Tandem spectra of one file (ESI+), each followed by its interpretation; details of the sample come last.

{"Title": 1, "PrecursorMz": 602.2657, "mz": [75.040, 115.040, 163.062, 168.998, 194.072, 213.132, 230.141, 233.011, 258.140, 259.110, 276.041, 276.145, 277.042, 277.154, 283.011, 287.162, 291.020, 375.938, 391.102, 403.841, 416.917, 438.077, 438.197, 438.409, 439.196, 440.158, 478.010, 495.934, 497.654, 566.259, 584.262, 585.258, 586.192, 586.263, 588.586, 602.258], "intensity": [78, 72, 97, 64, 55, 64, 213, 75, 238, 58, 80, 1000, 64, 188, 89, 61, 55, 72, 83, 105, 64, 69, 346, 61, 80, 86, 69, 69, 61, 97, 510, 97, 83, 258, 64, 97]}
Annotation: Likely formula C24H43NO16 ([M+H]+, ion C24H44NO16+). A better scan would help confirm this. Retention 0.6 min.
Peaks: 439.196 = C22H31O9+ (loss of C2H13NO7) | 438.197 = C18H32NO11+ (loss of C6H12O5) | 291.020 = C6H11O13+ | 276.145 = C12H22NO6+ | 258.140 = C20H18+• | 168.998 = C3H5O8+

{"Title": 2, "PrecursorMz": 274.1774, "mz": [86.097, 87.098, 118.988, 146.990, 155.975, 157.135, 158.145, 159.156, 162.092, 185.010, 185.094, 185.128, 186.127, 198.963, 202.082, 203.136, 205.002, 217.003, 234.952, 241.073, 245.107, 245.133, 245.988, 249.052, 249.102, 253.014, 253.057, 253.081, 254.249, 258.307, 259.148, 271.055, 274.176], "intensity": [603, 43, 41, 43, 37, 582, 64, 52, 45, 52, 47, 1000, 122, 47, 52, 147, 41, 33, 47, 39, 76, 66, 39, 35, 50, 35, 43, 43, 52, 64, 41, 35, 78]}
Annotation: Likely formula C12H23N3O4 ([M+H]+, ion C12H24N3O4+). A better scan would help confirm this. Retention 0.6 min.
Peaks: 274.176 = precursor | 202.082 = C7H12N3O4+ (loss of C5H12) | 185.128 = C9H17N2O2+ (loss of C3H7NO2) | 162.092 = C10H12NO+ (loss of C2H12N2O3) | 86.097 = C5H12N+ (loss of C7H12N2O4)
Chance of each structure for C12H23N3O4 [M+H]+: Ala-Leu-Ala, CC(C)CC(NC(=O)C(C)N)C(=O)NC(C)C(=O)O (18%) | Ala-Ile-Ala, CCC(C)C(NC(=O)C(C)N)C(=O)NC(C)C(=O)O (5%) | none of these (77%)

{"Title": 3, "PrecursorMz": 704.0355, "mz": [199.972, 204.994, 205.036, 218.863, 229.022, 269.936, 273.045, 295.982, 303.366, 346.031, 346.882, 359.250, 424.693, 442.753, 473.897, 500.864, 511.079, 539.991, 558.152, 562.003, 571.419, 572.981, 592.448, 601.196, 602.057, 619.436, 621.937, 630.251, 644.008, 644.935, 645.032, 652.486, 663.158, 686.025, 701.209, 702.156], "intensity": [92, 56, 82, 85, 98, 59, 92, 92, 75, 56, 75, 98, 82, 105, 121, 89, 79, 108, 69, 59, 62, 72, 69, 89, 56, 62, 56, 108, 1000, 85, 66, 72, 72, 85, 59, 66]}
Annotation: Ranked ion formulas (unconfirmed): C18H21F3N3O21S+, score 1.00. If right, neutral C18H20F3N3O21S, [M+H]+. Under C18H21F3N3O21S+: peaks explained: 686.025 C18H19F3N3O20S+, 645.032 C17H20F3N2O19S+, 562.003 C15H11F3N3O17+, 346.882 C2FO17S+, 205.036 C4H10FO8+. Retention 1.5 min.

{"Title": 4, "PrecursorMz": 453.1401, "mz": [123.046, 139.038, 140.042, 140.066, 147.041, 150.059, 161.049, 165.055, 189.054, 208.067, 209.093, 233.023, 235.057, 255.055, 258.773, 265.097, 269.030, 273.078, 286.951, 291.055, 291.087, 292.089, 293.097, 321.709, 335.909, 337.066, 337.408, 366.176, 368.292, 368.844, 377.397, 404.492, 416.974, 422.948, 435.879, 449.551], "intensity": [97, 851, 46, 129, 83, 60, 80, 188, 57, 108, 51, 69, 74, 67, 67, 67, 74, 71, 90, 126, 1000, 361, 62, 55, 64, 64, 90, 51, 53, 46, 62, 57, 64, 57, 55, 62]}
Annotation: Tentatively Catechin 7-O-glucopyranoside, OCC1OC(Oc2cc(O)c3c(c2)OC(c2ccc(O)c(O)c2)C(O)C3)C(O)C(O)C1O or a related isomer (C21H24O11, [M+H]+). Retention 1.9 min.
Peaks: 291.087 = C15H15O6+ (loss of C6H10O5) | 269.030 = C11H9O8+ (loss of C10H16O3) | 189.054 = C11H9O3+ | 165.055 = C9H9O3+ | 139.038 = C7H7O3+
Chance of each structure for C21H24O11 [M+H]+: Catechin-5-O-glucoside, OCC1OC(Oc2cc(O)cc3c2CC(O)C(c2ccc(O)c(O)c2)O3)C(O)C(O)C1O (16%) | Catechin 7-O-glucopyranoside, OCC1OC(Oc2cc(O)c3c(c2)OC(c2ccc(O)c(O)c2)C(O)C3)C(O)C(O)C1O (13%) | Catechin 3-O-glucose, OCC1OC(OC2Cc3c(O)cc(O)cc3OC2c2ccc(O)c(O)c2)C(O)C(O)C1O (12%) | Catechin 4'-O-glucopyranoside, OCC1OC(Oc2ccc(C3Oc4cc(O)cc(O)c4CC3O)cc2O)C(O)C(O)C1O (4%) | Catechin 3'-glucoside, OCC1OC(Oc2cc(C3Oc4cc(O)cc(O)c4CC3O)ccc2O)C(O)C(O)C1O (3%) | none of these (52%)

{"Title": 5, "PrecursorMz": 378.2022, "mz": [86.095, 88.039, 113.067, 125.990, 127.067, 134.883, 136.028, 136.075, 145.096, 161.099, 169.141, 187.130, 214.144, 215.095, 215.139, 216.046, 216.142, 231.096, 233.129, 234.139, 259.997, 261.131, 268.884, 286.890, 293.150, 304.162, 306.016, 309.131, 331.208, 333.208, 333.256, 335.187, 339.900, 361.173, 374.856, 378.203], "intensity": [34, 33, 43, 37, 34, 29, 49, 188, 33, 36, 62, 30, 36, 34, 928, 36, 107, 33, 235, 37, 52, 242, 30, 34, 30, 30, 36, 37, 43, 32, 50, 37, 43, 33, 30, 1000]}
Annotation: Tentatively Tyr-Pro-Val, CC(C)C(NC(=O)C1CCCN1C(=O)C(N)Cc1ccc(O)cc1)C(=O)O or a related isomer (C19H27N3O5, [M+H]+). Likely class: Carboxylic acids and derivatives. Retention 2.0 min.
Peaks: 378.203 = precursor | 233.129 = C13H17N2O2+ (loss of C6H11NO3) | 215.139 = C10H19N2O3+ (loss of C9H9NO2)
Chance of each structure for C19H27N3O5 [M+H]+: Tyr-Pro-Val, CC(C)C(NC(=O)C1CCCN1C(=O)C(N)Cc1ccc(O)cc1)C(=O)O (40%) | none of these (60%)

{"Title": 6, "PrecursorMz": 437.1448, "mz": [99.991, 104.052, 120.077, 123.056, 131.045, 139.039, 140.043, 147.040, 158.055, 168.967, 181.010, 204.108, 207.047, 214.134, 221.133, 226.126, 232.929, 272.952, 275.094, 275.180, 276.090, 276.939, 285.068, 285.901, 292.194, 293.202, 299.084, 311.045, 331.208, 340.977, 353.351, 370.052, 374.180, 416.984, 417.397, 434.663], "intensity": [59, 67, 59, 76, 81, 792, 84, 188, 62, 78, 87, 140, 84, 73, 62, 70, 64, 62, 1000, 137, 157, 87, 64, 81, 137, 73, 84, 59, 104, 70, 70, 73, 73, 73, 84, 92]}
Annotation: Fragments with one fitting formula: 139.039 C7H7O3+, 123.056 C6H7N2O+. Retention 2.5 min.

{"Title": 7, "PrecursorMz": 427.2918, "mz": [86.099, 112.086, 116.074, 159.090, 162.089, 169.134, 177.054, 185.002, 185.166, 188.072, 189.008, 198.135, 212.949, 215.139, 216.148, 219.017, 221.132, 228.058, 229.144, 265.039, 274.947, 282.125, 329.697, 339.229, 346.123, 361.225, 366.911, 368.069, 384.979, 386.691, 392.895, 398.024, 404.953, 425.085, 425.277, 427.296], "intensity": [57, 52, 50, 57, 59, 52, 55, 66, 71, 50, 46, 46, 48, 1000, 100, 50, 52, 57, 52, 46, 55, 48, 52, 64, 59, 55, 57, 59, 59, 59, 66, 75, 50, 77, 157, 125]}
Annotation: Ion formula probably C21H39N4O5+. Retention 2.6 min.
Peaks: 427.296 = precursor | 339.229 = C18H31N2O4+ (loss of C3H8N2O) | 229.144 = C12H21O4+ (loss of C9H18N4O) | 221.132 = C17H17+ | 215.139 = C10H19N2O3+ | 177.054 = C10H9O3+ | 169.134 = C9H17N2O+ | 112.086 = C5H10N3+
Chance of each structure for C21H38N4O5 [M+H]+: CC(C)CC(NC(=O)C(N)C(C)C)C(=O)N1CCCC1C(=O)NC(C(=O)O)C(C)C (20%) | CCC(C)C(N)C(=O)NC(C(=O)N1CCCC1C(=O)NC(C(=O)O)C(C)C)C(C)C (in silico) (3%) | none of these (77%)

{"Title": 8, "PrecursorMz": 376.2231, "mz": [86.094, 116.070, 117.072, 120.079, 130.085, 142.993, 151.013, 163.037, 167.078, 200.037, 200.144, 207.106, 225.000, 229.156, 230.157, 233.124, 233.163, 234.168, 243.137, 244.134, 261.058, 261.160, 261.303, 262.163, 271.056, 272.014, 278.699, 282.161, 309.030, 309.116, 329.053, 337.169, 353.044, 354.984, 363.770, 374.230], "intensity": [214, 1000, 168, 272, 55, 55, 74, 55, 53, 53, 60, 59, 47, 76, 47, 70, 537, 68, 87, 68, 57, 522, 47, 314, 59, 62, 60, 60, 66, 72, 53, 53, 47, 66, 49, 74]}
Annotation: Likely formula C20H29N3O4 ([M+H]+, ion C20H30N3O4+). A better scan would help confirm this. Retention 2.6 min.
Peaks: 282.161 = C17H20N3O+ (loss of C3H10O3) | 261.160 = C15H21N2O2+ (loss of C5H9NO2) | 244.134 = C15H18NO2+ (loss of C5H12N2O2) | 243.137 = C16H19O2+ (loss of C4H11N3O2) | 200.144 = C14H18N+ (loss of C6H12N2O4) | 130.085 = C6H12NO2+ | 116.070 = C5H10NO2+
Chance of each structure for C20H29N3O4 [M+H]+: Leu-Phe-Pro, CC(C)CC(N)C(=O)NC(Cc1ccccc1)C(=O)N1CCCC1C(=O)O (21%) | Ile-Phe-Pro, CCC(C)C(N)C(=O)NC(Cc1ccccc1)C(=O)N1CCCC1C(=O)O (15%) | Phe-Leu-Pro, CC(C)CC(NC(=O)C(N)Cc1ccccc1)C(=O)N1CCCC1C(=O)O (14%) | Phe-Ile-Pro, CCC(C)C(NC(=O)C(N)Cc1ccccc1)C(=O)N1CCCC1C(=O)O (11%) | none of these (39%)

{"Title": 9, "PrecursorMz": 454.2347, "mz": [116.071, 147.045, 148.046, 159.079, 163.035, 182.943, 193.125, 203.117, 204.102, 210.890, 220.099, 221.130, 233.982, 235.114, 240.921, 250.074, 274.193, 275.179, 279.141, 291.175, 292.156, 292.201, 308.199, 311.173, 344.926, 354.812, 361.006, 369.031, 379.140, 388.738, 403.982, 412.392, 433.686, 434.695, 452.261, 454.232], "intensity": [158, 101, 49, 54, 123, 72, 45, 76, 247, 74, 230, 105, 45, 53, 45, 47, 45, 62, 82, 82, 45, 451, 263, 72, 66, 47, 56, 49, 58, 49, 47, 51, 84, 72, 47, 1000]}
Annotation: Likely formula C25H31N3O5 ([M+H]+, ion C25H32N3O5+). Retention 2.6 min.
Peaks: 454.232 = precursor | 379.140 = C22H21NO5+• | 311.173 = C16H25NO5+• | 308.199 = C18H28O4+• | 292.201 = C16H26N3O2+ (loss of C9H6O3) | 292.156 = C16H22NO4+ (loss of C9H10N2O) | 291.175 = C21H23O+ (loss of C4H9N3O4) | 275.179 = C21H23+ (loss of C4H9N3O5) | 250.074 = C15H10N2O2+• | 204.102 = C12H14NO2+ | 163.035 = C4H7N2O5+ | 159.079 = C9H9N3+• | 147.045 = C9H7O2+ | 116.071 = C5H10NO2+

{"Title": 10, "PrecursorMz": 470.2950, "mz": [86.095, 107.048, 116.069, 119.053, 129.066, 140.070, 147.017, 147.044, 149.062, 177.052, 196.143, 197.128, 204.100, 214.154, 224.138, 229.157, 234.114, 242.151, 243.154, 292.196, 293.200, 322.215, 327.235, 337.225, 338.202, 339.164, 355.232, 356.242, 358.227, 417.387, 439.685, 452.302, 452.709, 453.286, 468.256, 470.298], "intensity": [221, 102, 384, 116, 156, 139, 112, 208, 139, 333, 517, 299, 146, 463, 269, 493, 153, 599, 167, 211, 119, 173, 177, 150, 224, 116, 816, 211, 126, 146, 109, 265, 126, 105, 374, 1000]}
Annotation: Ion formula probably C22H40N5O6+. A better scan would help confirm this. Retention 2.8 min.

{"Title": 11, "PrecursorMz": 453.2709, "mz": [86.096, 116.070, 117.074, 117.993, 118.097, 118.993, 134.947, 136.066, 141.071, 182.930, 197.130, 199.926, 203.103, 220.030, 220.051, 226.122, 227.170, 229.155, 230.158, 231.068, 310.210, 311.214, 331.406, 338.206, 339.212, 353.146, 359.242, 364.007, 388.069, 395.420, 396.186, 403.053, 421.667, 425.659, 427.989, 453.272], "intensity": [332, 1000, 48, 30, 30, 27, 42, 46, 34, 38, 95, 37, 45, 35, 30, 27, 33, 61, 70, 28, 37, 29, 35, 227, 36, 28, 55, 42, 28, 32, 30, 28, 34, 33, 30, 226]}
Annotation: Ion formula probably C22H37N4O6+. Likely class: Carboxylic acids and derivatives. Retention 3.2 min.
Peaks: 453.272 = precursor | 359.242 = C19H35O6+ (loss of C3H2N4) | 338.206 = C17H28N3O4+ (loss of C5H9NO2) | 229.155 = C11H21N2O3+ | 203.103 = C8H15N2O4+ | 86.096 = C5H12N+

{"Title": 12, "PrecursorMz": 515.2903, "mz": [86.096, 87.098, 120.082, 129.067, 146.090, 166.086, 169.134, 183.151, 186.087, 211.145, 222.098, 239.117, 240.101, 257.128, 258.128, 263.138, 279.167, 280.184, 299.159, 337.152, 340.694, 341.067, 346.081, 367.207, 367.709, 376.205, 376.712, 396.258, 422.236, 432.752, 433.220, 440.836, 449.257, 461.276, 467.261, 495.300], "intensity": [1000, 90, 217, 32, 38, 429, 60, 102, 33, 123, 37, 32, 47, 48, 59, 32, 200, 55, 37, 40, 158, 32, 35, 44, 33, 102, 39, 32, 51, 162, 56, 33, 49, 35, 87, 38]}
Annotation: Fragments with one fitting formula: 169.134 C9H17N2O+, 86.096 C5H12N+. Retention 3.3 min.

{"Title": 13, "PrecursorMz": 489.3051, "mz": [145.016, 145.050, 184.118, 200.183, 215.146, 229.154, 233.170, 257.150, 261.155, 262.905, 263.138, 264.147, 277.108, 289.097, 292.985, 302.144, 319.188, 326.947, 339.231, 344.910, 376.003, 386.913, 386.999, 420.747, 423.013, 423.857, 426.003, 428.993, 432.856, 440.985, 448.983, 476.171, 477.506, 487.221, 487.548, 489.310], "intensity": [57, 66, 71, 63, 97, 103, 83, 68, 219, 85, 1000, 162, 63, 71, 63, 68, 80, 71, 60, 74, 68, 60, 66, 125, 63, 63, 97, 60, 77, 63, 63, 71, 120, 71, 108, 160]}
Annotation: Ion formula probably C26H41N4O5+. A better scan would help confirm this. Retention 3.3 min.

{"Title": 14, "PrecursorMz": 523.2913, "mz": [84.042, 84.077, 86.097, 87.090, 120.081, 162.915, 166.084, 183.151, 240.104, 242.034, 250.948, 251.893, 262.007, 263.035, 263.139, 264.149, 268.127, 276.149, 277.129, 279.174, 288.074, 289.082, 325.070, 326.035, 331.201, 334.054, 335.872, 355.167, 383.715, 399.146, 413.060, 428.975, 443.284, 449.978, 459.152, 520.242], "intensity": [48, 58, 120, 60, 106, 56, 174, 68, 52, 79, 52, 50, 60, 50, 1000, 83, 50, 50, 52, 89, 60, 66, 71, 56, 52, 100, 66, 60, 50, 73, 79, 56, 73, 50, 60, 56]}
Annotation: Ion formula probably C29H39N4O5+. Retention 3.4 min.
Peaks: 355.167 = C20H23N2O4+ (loss of C9H16N2O) | 331.201 = C19H27N2O3+ (loss of C10H12N2O2) | 289.082 = C14H13N2O5+ | 279.174 = C20H23O+ | 277.129 = C13H17N4O3+ | 276.149 = C18H18N3+ | 264.149 = C17H18N3+ | 263.139 = C14H19N2O3+ | 120.081 = C8H10N+ | 86.097 = C5H12N+

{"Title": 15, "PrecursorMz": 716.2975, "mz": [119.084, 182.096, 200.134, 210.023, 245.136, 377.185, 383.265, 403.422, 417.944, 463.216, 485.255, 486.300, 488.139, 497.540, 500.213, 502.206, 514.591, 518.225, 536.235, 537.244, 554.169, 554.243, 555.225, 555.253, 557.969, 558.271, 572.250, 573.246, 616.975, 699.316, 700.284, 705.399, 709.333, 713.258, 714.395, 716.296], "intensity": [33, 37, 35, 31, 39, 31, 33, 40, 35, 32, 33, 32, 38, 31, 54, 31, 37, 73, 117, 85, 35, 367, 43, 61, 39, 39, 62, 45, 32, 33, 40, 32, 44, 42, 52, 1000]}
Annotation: Losses from the precursor: C6H10O5 to 554.243, C6H12O6 to 536.235. Retention 3.6 min.

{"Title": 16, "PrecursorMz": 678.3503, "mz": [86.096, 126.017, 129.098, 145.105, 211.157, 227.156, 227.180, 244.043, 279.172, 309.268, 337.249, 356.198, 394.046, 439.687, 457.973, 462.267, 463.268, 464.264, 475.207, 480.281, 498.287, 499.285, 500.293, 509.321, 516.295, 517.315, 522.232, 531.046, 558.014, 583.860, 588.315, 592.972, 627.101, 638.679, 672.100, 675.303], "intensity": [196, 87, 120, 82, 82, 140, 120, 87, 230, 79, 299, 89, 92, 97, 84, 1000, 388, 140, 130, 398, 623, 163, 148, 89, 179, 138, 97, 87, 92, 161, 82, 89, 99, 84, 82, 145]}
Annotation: Composition C32H56NO12S+; not identified further. A better scan would help confirm this. Retention 3.6 min.

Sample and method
Organism or sample type: Homo sapiens
Acquired on: impact
Study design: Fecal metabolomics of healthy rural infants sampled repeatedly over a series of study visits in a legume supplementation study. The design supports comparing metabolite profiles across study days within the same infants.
Time: day 0
Method: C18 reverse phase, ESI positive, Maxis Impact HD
Clinical group: healthy
Extract: ethanol-water (9:1)
Material: feces
Project: Malawi Legume Study
